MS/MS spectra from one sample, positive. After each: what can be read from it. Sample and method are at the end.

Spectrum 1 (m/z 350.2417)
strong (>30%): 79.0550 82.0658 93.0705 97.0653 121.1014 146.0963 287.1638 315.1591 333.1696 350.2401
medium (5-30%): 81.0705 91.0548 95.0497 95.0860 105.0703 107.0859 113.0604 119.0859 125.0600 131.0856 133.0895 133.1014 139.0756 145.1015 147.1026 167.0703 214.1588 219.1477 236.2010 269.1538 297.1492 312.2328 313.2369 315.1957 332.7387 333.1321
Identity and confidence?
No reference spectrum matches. No confident formula. By mass alone: 131.0856 C10H11+, 125.0600 C7H9O2+, 121.1014 C9H13+, 119.0859 C9H11+, 113.0604 C6H9O2+, 107.0859 C8H11+, 105.0703 C8H9+, 97.0653 C6H9O+, 95.0860 C7H11+, 95.0497 C6H7O+, 93.0705 C7H9+, 91.0548 C7H7+, 82.0658 C5H8N+, 81.0705 C6H9+, 79.0550 C6H7+. RT = 491 s

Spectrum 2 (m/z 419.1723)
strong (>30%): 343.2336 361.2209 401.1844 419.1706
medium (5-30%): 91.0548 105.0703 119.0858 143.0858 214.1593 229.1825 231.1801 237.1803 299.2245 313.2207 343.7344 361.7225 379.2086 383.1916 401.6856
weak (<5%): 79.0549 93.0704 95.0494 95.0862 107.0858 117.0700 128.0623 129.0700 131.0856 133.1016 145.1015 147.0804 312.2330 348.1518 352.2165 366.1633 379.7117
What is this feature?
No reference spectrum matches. No confident formula. By mass alone: 143.0858 C11H11+, 129.0700 C10H9+, 119.0858 C9H11+, 117.0700 C9H9+, 107.0858 C8H11+, 105.0703 C8H9+, 95.0862 C7H11+, 95.0494 C6H7O+, 93.0704 C7H9+, 91.0548 C7H7+, 79.0549 C6H7+. RT = 485 s

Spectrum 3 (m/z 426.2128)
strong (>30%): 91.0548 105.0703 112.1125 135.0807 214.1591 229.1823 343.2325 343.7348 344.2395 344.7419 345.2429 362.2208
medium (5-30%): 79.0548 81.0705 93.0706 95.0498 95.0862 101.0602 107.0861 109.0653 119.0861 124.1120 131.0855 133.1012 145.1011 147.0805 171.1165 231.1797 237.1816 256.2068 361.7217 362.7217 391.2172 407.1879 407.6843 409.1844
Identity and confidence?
Ion formula C21H32NO8+; adduct and structure open. This scan alone may not settle the call. RT = 486 s

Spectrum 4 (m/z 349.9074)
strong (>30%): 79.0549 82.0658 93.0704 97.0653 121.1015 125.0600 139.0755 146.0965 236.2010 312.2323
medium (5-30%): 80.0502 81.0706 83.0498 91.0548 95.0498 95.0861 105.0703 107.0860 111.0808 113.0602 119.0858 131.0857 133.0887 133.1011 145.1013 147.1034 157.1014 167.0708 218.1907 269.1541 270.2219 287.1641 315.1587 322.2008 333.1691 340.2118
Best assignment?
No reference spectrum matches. No confident formula. By mass alone: 146.0965 C10H12N+, 131.0857 C10H11+, 125.0600 C7H9O2+, 121.1015 C9H13+, 119.0858 C9H11+, 113.0602 C6H9O2+, 111.0808 C7H11O+, 107.0860 C8H11+, 105.0703 C8H9+, 97.0653 C6H9O+, 95.0861 C7H11+, 95.0498 C6H7O+, 93.0704 C7H9+, 91.0548 C7H7+, 83.0498 C5H7O+, 82.0658 C5H8N+, 81.0706 C6H9+, 80.0502 C5H6N+, 79.0549 C6H7+. RT = 488 s

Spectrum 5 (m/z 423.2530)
strong (>30%): 79.0549 [C6H7+] 81.0706 [C6H9+] 91.0549 [C7H7+] 93.0704 [C7H9+] 105.0706 [C8H9+] 107.0861 [C8H11+] 119.0859 [C9H11+] 131.0858 [C10H11+] 145.1013 391.2231 423.2538 [precursor]
medium (5-30%): 95.0496 [C6H7O+] 95.0862 [C7H11+] 109.0652 [C7H9O+] 121.0648 [C8H9O+] 121.1012 [C9H13+] 123.0806 [C8H11O+] 133.1015 143.0859 [C11H11+] 147.0810 [C10H11O+] 147.1167 [C11H15+] 149.0964 [C10H13O+] 151.0755 [C9H11O2+] 157.1009 [C12H13+] 159.1168 [C12H15+] 161.0963 [C11H13O+] 165.0910 [C10H13O2+] 169.1007 171.1175 [C13H15+] 173.0967 [C12H13O+] 183.1169 [C14H15+] 197.1327 [C15H17+] 385.1989 387.1820 388.1830 404.1844
What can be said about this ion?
Ion formula C27H35O4+; adduct and structure open. RT = 489 s

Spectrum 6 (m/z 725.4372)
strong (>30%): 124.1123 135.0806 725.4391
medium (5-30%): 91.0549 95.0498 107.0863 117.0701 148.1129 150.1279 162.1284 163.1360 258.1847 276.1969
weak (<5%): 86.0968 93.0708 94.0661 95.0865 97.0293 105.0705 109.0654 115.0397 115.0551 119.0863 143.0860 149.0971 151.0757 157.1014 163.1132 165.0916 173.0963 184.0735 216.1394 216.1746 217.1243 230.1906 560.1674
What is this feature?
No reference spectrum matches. Formula candidates: C41H61N2O9+ (score 0.35, explains 93%). By mass alone: 173.0963 C12H13O+, 162.1284 C11H16N+, 157.1014 C12H13+, 150.1279 C10H16N+, 148.1129 C10H14N+, 135.0806 C9H11O+, 124.1123 C8H14N+, 117.0701 C9H9+, 115.0551 C9H7+, 107.0863 C8H11+, 95.0498 C6H7O+, 91.0549 C7H7+, 86.0968 C5H12N+. RT = 490 s

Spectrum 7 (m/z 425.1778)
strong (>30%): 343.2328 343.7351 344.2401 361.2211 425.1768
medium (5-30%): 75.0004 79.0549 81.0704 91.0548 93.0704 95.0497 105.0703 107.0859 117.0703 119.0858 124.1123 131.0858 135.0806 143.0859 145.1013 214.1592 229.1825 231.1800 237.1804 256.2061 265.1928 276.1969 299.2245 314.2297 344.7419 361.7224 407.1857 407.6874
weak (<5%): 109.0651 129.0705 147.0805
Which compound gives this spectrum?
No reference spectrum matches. No confident formula. By mass alone: 147.0805 C10H11O+, 143.0859 C11H11+, 135.0806 C9H11O+, 131.0858 C10H11+, 129.0705 C10H9+, 124.1123 C8H14N+, 119.0858 C9H11+, 117.0703 C9H9+, 109.0651 C7H9O+, 107.0859 C8H11+, 105.0703 C8H9+, 95.0497 C6H7O+, 93.0704 C7H9+, 91.0548 C7H7+, 81.0704 C6H9+, 79.0549 C6H7+. RT = 484 s

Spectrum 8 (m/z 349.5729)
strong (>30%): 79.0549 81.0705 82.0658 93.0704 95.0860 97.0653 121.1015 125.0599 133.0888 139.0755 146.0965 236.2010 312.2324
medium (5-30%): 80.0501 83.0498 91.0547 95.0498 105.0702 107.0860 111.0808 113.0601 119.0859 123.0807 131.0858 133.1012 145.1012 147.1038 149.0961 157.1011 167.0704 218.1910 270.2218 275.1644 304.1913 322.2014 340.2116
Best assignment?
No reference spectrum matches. No confident formula. By mass alone: 146.0965 C10H12N+, 131.0858 C10H11+, 125.0599 C7H9O2+, 123.0807 C8H11O+, 121.1015 C9H13+, 119.0859 C9H11+, 113.0601 C6H9O2+, 111.0808 C7H11O+, 107.0860 C8H11+, 105.0702 C8H9+, 97.0653 C6H9O+, 95.0860 C7H11+, 95.0498 C6H7O+, 93.0704 C7H9+, 91.0547 C7H7+, 83.0498 C5H7O+, 82.0658 C5H8N+, 81.0705 C6H9+, 80.0501 C5H6N+, 79.0549 C6H7+. RT = 487 s

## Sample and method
Source given for the study: environmental samples
Mass spectrometer: Q Exactive
Preparation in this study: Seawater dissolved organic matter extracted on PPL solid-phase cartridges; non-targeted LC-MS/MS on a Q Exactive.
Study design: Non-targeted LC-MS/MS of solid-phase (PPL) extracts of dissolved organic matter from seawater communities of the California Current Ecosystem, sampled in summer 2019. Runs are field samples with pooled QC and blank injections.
Sample metadata: extract: PPL solid-phase extraction; material: seawater dissolved organic matter, PPL extract; setting: California Current Ecosystem, summer 2019
Data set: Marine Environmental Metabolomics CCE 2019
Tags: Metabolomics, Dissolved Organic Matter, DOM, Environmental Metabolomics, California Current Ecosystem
